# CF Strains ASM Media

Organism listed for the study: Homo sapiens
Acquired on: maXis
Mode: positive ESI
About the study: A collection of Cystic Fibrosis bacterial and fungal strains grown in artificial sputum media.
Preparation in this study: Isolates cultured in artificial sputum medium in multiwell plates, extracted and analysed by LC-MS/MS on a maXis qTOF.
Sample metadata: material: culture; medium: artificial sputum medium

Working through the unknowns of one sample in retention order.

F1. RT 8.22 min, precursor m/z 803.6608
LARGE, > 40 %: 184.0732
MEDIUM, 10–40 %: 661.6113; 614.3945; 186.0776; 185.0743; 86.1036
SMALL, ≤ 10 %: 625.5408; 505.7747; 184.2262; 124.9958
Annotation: Ion formula probably C45H92N2O7P+.

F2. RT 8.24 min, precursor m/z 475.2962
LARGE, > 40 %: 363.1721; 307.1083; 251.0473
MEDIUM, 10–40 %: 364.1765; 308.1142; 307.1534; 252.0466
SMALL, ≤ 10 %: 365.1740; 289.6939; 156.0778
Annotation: Ion C28H44O4P+, likely [M+H]+ of C28H43O4P; structure open. This scan alone may not settle the call. (p = 0.75).
Candidates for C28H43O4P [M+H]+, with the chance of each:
  CC(C)(C)CC(C)(C)c1ccc(OP(=O)(O)Oc2ccc(C(C)(C)CC(C)(C)C)cc2)cc1, p=0.24
  bis(4-tert-butylphenyl) 2-ethylhexyl phosphate, CCCCC(CC)COP(=O)(Oc1ccc(C(C)(C)C)cc1)Oc1ccc(C(C)(C)C)cc1, p=0.22
  2-hexyldecyl diphenyl phosphate, CCCCCCCCC(CCCCCC)COP(=O)(Oc1ccccc1)Oc1ccccc1, p=0.03
  other, p=0.51

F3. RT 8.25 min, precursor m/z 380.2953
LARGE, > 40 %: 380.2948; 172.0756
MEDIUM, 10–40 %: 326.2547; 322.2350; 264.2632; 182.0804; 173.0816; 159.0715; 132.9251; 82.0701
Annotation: Ion formula probably C26H38NO+. This scan alone may not settle the call. Some main peaks are unassigned, so the spectrum may be mixed.

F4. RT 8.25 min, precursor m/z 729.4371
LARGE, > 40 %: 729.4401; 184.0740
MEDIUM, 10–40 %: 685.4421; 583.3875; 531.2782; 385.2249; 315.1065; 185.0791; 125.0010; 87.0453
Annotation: Fragments with one fitting formula: 87.0453 C4H7O2+. Formula: undetermined. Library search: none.

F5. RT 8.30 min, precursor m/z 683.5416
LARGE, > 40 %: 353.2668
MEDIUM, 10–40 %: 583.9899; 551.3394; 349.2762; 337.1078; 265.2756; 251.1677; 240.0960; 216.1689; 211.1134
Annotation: Ion formula C38H76NaO8+; adduct and structure open. This scan alone may not settle the call. Some main peaks are unassigned, so the spectrum may be mixed.

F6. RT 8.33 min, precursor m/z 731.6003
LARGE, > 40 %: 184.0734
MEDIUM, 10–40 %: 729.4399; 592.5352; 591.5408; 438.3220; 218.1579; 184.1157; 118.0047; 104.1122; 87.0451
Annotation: Ion formula probably C41H84N2O6P+. This scan alone may not settle the call. (p = 0.90)

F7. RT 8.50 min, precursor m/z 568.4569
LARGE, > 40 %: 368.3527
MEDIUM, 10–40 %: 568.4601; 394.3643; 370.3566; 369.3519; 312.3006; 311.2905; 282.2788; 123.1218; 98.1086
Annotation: Ion C33H62NO6+, likely [M+H]+ of C33H61NO6; structure open. This scan alone may not settle the call. (p = 0.82).
Candidates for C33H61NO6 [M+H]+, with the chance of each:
  CCCCCCCCCCCCCCCCCC(=O)OCCN1C(C)(C)CC(OC(=O)CCC(=O)O)CC1(C)C (in silico), p=0.18
  other, p=0.82

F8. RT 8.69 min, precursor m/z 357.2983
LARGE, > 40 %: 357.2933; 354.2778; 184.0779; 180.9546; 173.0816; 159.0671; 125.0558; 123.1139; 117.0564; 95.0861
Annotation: Ion formula probably C21H41O4+. This scan alone may not settle the call.

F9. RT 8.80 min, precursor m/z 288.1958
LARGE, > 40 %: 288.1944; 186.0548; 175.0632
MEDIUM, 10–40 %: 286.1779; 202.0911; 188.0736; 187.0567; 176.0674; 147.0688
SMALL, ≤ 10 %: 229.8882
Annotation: Ion formula C18H26NO2+; adduct and structure open. This scan alone may not settle the call.

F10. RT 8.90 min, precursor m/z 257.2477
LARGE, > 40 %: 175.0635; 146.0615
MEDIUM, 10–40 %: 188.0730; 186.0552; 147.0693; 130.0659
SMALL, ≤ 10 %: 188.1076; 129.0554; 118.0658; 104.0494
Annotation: Ion formula probably C16H33O2+. Some main peaks are unassigned, so the spectrum may be mixed.

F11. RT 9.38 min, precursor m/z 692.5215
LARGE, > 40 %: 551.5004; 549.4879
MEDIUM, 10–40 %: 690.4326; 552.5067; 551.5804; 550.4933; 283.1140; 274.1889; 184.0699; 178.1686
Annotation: Neutral losses: C2H8NO4P to 551.5004. Ion formula probably C37H75NO8P+.

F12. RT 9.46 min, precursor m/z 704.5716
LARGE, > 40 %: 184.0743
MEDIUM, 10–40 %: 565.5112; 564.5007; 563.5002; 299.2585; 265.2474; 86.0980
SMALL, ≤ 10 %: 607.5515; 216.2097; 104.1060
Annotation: Ion formula probably C38H79N3O6P+. (p = 0.57)

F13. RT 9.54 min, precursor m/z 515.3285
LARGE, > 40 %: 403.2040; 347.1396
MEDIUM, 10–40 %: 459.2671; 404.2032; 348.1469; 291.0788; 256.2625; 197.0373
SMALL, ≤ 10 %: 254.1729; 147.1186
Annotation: Neutral losses: C4H8 to 459.2671. Ion C31H48O4P+, likely [M+H]+ of C31H47O4P; structure open. (p = 0.83).
Candidates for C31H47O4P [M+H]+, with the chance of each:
  CC(=O)CP(=O)(Oc1ccc(C(C)(C)C)cc1C(C)(C)C)Oc1ccc(C(C)(C)C)cc1C(C)(C)C (in silico), p=0.06
  CC(C)(C)c1cc2c(c(C(C)(C)C)c1)OP(=O)(O)Oc1c(cc(C(C)(C)C)cc1C(C)(C)C)CCC2, p=0.06
  other, p=0.88

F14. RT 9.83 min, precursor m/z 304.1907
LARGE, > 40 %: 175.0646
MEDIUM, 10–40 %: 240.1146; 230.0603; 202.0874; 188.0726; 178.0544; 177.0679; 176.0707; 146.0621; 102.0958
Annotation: Ion formula C18H26NO3+; adduct and structure open. Some main peaks are unassigned, so the spectrum may be mixed.

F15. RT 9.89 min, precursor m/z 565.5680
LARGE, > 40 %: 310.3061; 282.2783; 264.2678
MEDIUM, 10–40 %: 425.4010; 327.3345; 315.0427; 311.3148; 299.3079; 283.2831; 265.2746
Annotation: Ion formula probably C36H73N2O2+. Some main peaks are unassigned, so the spectrum may be mixed.

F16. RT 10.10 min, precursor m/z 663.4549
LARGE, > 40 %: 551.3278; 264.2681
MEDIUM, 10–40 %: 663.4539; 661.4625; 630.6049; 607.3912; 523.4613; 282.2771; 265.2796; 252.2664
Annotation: Neutral losses: C4H8 to 607.3912. Ion formula C42H64O4P+; adduct and structure open. This scan alone may not settle the call. Some main peaks are unassigned, so the spectrum may be mixed.

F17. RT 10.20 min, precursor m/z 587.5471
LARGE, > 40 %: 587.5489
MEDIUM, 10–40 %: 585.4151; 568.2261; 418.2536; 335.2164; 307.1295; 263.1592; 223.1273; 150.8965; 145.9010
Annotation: Ion formula probably C36H72N2NaO2+. Another ion of the same compound would help confirm this.

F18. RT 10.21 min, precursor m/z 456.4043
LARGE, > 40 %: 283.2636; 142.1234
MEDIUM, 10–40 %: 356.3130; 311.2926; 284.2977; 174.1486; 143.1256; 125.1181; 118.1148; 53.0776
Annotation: Ion formula probably C27H54NO4+. (p = 0.81)

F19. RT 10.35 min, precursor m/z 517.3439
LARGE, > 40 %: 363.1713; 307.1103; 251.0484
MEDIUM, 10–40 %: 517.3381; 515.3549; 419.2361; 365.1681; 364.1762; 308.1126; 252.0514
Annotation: Ion formula C31H50O4P+; adduct and structure open. This scan alone may not settle the call.

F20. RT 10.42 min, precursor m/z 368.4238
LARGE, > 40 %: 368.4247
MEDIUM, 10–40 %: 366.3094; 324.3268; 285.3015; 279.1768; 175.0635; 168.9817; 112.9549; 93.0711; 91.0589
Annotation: Ion formula probably C25H54N+. This scan alone may not settle the call. Some main peaks are unassigned, so the spectrum may be mixed.

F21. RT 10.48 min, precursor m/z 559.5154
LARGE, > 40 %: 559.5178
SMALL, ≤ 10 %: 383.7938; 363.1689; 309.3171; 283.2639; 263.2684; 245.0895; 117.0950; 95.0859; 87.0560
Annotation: Ion formula probably C34H68N2NaO2+. Another ion of the same compound would help confirm this.

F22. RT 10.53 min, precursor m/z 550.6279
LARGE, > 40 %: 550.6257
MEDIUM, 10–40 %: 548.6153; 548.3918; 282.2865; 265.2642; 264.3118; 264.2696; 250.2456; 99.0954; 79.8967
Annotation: Ion formula probably C38H80N+. Some main peaks are unassigned, so the spectrum may be mixed.

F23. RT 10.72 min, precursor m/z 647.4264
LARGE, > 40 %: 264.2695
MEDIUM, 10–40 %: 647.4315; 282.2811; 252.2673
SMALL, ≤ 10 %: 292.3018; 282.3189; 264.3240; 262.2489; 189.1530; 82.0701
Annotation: Formula: undetermined. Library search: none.

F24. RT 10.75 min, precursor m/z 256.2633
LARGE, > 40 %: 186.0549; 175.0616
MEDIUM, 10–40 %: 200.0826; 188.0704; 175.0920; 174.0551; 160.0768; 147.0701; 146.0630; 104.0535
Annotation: Ion formula probably C16H34NO+. Some main peaks are unassigned, so the spectrum may be mixed.

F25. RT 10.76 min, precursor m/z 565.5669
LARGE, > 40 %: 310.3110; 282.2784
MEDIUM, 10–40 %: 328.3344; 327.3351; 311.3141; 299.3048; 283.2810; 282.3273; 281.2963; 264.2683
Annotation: Ion formula probably C36H73N2O2+. (p = 0.59).
Candidates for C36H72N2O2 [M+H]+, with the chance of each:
  N-[2-(hexadecanoylamino)ethyl]octadecanamide, CCCCCCCCCCCCCCCCCC(=O)NCCNC(=O)CCCCCCCCCCCCCCC, p=0.26
  N-[4-(hexadecanoylamino)butyl]hexadecanamide, CCCCCCCCCCCCCCCC(=O)NCCCCNC(=O)CCCCCCCCCCCCCCC, p=0.08
  other, p=0.66

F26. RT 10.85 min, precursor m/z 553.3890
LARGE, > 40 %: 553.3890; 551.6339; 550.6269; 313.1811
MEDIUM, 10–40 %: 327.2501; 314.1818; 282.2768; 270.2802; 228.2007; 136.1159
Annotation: Ion formula probably C33H54NaO5+. This scan alone may not settle the call. Some main peaks are unassigned, so the spectrum may be mixed.

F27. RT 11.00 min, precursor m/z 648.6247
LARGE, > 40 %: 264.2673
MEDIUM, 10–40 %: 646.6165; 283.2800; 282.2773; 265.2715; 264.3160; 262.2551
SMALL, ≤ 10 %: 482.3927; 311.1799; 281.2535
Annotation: Probably Cer 42:2;O2, C42H81NO3, as [M+H]+. (p = 0.74)

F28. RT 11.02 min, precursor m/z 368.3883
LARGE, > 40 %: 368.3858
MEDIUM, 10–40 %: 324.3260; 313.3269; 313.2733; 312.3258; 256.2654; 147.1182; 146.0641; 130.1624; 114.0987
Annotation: Neutral losses: C4H8 to 312.3258. Ion formula probably C24H50NO+.

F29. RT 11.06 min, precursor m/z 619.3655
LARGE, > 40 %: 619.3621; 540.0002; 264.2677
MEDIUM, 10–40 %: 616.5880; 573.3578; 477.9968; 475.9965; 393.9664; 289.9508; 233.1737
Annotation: Neutral losses: CH2O2 to 573.3578. Formula: undetermined. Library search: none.

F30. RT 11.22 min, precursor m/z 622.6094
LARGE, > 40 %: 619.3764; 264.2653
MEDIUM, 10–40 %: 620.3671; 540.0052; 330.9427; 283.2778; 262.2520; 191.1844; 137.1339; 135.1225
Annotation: Ion formula probably C40H80NO3+. This scan alone may not settle the call. Some main peaks are unassigned, so the spectrum may be mixed.

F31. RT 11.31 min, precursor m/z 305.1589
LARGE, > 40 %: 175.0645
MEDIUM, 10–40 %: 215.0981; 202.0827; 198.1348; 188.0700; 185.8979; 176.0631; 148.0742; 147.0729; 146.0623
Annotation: Formula: undetermined. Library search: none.

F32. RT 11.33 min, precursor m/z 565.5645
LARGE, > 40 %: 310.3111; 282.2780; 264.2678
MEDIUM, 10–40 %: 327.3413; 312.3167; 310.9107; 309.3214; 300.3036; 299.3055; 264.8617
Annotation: [M+H]+ of C36H72N2O2; a weak lead is CCCCCCCCCCCCCC=CC(O)C(CN)NC(=O)CCCCCCCCCCCCCCCCC or something close to it. This scan alone may not settle the call. (p = 0.58).
Candidates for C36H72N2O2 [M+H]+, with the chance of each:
  CCCCCCCCCCCCCC=CC(O)C(CN)NC(=O)CCCCCCCCCCCCCCCCC, p=0.58
  other, p=0.42

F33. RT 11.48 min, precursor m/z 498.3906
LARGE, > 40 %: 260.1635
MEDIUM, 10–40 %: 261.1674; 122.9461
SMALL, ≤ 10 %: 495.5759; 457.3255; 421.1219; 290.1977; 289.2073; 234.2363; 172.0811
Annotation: Ion formula C32H52NO3+; adduct and structure open. This scan alone may not settle the call. (p = 0.90)

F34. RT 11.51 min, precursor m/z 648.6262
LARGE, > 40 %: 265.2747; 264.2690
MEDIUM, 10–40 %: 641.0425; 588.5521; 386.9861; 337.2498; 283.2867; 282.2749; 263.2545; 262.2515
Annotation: Probably Cer 42:2;O2, C42H81NO3, as [M+H]+. (p = 0.74)
